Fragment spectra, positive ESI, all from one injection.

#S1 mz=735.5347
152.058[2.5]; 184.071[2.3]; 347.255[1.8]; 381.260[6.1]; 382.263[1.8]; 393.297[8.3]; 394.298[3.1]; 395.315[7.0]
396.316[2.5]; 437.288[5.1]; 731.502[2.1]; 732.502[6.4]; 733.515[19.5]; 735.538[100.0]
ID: Ion formula probably C43H76O7P+. Another ion of the same compound would help confirm this. Elutes at 7.6 min.

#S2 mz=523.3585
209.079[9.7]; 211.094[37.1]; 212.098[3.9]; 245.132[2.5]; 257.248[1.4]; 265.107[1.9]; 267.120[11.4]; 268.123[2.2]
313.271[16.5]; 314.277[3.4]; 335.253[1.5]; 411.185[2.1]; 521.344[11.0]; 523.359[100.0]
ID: Fragments: 313.271 C19H37O3+, 267.120 C12H20NaO5+, 211.094 C9H16NaO4+. Ion formula probably C28H52NaO7+. Confidence 0.52. Elutes at 7.7 min.

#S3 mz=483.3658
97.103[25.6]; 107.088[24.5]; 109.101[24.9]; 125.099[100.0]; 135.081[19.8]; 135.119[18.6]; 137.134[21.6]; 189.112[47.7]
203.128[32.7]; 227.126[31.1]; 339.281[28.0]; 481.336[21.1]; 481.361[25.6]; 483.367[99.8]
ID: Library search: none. No confident formula. Elutes at 7.7 min.

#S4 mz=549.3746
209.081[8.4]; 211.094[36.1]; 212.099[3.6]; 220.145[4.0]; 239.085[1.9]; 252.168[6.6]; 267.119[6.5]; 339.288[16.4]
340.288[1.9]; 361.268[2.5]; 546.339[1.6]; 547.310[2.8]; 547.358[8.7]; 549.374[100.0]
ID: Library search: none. Tentative formulas, best first: C27H53N2O9+, score 0.14. Elutes at 7.7 min.

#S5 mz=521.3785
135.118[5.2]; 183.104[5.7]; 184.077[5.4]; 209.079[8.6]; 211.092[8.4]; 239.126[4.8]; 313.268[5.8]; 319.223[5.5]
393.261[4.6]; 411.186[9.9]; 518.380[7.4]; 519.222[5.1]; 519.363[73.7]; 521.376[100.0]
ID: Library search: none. Tentative formulas, best first: C26H53N2O8+, score 0.09. Small ions: 135.118 C10H15+. Elutes at 7.9 min.

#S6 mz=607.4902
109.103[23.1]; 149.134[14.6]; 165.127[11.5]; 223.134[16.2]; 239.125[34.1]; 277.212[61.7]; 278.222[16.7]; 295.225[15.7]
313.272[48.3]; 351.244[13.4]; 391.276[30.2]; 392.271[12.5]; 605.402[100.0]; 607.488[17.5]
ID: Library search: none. No confident formula. Elutes at 8.0 min.

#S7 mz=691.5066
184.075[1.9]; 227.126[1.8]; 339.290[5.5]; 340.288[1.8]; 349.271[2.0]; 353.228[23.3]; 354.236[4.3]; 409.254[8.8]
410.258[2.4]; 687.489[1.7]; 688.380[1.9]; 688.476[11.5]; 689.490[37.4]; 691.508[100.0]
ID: Ion formula probably C39H72NaO8+. A better scan would help confirm this. Elutes at 8.0 min.

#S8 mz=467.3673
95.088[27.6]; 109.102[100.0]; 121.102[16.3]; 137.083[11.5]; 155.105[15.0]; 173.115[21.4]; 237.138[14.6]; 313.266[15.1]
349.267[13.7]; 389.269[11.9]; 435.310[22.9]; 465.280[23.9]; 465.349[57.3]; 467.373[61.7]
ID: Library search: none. No confident formula. Small ions: 121.102 C9H13+, 109.102 C8H13+. Elutes at 8.0 min.

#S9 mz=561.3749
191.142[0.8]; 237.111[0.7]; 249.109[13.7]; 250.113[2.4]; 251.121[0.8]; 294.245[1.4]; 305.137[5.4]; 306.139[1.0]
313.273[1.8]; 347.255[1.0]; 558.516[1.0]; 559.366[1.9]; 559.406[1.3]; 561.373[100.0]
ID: Main product ions: 313.273 C19H37O3+, 249.109 C12H18NaO4+. Ion formula probably C31H54NaO7+. Confidence 0.74. Elutes at 8.0 min.

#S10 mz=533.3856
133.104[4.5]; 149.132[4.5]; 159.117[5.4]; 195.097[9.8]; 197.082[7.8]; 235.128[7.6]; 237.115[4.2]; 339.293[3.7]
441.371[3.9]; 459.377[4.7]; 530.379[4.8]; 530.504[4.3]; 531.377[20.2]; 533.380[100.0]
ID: Ion formula probably C32H53O6+. Another ion of the same compound would help confirm this. Elutes at 8.1 min.

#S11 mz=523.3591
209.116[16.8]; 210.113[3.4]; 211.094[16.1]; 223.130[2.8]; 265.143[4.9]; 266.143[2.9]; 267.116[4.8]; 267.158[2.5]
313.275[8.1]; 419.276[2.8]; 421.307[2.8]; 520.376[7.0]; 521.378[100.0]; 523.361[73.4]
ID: Ion formula C28H52NaO7+; adduct and structure open. A better scan would help confirm this. Elutes at 8.1 min.

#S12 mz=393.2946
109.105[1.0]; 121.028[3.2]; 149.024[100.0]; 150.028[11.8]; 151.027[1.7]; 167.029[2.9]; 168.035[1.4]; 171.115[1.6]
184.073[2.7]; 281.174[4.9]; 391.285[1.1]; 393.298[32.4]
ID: Likely formula C22H42O4 ([M+Na]+, ion C22H42NaO4+). Elutes at 8.2 min.

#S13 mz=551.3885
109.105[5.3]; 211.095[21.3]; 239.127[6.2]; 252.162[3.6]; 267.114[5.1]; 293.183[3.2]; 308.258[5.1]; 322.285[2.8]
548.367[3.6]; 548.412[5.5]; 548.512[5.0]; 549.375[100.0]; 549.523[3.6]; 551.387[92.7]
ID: Ion formula probably C30H56NaO7+. A better scan would help confirm this. Elutes at 8.2 min.

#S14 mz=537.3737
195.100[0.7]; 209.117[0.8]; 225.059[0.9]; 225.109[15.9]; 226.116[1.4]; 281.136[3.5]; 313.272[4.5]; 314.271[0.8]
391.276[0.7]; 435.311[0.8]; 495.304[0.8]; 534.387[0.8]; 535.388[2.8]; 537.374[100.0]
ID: Fragment formulas: 313.272 C19H37O3+, 225.109 C10H18NaO4+. Ion formula probably C29H54NaO7+. Elutes at 8.2 min.

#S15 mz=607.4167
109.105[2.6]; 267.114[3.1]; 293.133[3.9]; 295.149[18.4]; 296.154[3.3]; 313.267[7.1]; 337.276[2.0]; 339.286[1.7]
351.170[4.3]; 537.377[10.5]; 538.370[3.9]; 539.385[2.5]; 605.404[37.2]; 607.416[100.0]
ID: Ion formula probably C35H59O8+. A better scan would help confirm this. Elutes at 8.3 min.

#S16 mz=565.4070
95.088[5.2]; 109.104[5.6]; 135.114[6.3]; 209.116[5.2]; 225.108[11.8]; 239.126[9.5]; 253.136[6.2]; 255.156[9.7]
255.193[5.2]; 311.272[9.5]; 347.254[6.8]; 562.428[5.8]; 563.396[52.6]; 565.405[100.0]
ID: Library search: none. Tentative formulas, best first: C31H58NaO7+, score 0.11. Elutes at 8.3 min.

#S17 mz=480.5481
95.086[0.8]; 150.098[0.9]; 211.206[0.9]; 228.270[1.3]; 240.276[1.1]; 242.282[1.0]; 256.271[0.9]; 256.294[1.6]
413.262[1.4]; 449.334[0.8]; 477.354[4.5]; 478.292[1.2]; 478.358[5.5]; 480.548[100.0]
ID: Ion formula probably C33H70N+. A better scan would help confirm this. Elutes at 8.3 min.

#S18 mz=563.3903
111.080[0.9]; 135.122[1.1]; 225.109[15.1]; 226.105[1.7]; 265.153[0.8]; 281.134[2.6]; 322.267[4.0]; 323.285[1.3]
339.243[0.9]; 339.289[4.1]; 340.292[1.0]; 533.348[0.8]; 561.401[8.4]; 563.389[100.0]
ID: Likely formula C31H56O7 ([M+Na]+, ion C31H56NaO7+). A better scan would help confirm this. Confidence 0.74. Elutes at 8.3 min.

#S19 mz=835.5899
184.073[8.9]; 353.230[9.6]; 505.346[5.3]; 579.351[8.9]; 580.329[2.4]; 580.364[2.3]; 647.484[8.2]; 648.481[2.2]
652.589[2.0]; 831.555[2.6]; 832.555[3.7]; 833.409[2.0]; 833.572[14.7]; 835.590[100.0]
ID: Fragment formulas: 579.351 C31H52N2O6P+, 184.073 C5H15NO4P+. Ion formula probably C47H84N2O8P+. Confidence 0.59. Elutes at 8.3 min.

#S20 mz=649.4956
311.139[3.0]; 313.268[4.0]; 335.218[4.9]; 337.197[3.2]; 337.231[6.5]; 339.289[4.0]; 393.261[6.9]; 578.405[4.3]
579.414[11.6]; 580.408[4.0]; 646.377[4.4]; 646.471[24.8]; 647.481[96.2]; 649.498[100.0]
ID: Ion formula probably C37H70NaO7+. Another ion of the same compound would help confirm this. Elutes at 8.5 min.

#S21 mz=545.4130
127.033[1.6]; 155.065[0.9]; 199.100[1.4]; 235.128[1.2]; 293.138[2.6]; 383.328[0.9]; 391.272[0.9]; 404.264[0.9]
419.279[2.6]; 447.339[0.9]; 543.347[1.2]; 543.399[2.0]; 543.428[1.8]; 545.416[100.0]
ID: Ion formula probably C32H58NaO5+. A better scan would help confirm this. Elutes at 8.5 min.

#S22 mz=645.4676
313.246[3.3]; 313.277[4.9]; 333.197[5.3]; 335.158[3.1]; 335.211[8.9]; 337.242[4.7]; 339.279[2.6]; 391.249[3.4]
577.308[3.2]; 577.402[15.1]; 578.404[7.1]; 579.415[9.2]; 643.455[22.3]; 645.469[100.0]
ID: Ion formula probably C39H65O7+. A better scan would help confirm this. Elutes at 8.5 min.

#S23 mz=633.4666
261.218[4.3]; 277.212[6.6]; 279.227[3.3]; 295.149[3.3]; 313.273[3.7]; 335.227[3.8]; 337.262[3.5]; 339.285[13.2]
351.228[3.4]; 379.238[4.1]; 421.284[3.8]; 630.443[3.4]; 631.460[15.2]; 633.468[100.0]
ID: Ion formula probably C36H66NaO7+. Another ion of the same compound would help confirm this. Elutes at 8.5 min.

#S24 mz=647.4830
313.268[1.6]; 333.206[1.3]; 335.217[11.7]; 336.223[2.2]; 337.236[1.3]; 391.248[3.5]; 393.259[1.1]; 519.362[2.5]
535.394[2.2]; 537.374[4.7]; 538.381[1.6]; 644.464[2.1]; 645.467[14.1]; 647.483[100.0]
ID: Ion formula C37H68NaO7+; adduct and structure open. Confidence 0.93. Elutes at 8.6 min.

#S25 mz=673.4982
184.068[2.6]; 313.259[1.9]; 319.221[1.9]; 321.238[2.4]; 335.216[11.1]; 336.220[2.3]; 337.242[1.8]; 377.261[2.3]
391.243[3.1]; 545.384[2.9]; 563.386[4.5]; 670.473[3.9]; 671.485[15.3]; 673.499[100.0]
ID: Ion formula probably C39H70NaO7+. Another ion of the same compound would help confirm this. Confidence 0.86. Elutes at 8.6 min.

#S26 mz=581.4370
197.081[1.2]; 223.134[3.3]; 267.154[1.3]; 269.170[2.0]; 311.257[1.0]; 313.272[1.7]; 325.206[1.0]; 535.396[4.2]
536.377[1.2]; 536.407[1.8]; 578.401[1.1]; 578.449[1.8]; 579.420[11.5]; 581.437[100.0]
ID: Ion formula probably C36H62KO3+. Another ion of the same compound would help confirm this. Elutes at 8.7 min.

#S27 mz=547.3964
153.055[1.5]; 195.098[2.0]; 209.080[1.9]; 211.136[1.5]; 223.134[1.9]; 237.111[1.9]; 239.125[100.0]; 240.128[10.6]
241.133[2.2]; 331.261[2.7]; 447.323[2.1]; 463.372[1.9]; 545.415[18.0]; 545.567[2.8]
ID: Likely formula C33H54O6 ([M+H]+, ion C33H55O6+). A better scan would help confirm this. Confidence 0.89. Elutes at 8.7 min.
Ranked candidates for C33H54O6 [M+H]+: COC(=O)CCCCCCCCCCCCCCCCCCCCCOC(=O)C=Cc1ccc(O)c(OC)c1 0.15; COc1cc(C=CC(=O)OCCCCCCCCCCCCCCCCCCCCCCC(=O)O)ccc1O (in silico) 0.06; something else 0.79

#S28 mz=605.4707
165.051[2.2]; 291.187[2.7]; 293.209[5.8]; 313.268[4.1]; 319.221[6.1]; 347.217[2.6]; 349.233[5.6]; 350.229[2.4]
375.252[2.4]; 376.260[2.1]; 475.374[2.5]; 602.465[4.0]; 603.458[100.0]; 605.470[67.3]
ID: Ion formula probably C35H66NaO6+. A better scan would help confirm this. Elutes at 8.9 min.

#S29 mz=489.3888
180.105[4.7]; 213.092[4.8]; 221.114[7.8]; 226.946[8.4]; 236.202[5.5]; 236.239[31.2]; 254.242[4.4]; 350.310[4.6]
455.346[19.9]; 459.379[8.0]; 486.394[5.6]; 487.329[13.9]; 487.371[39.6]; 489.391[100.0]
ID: Ion formula probably C29H54NaO4+. Another ion of the same compound would help confirm this. Elutes at 8.9 min.

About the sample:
Source given for the study: animalia
MS platform: maXis
Preparation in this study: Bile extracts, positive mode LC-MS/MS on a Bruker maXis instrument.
Material: bile
Method: positive mode LC-MS/MS, maXis
Study: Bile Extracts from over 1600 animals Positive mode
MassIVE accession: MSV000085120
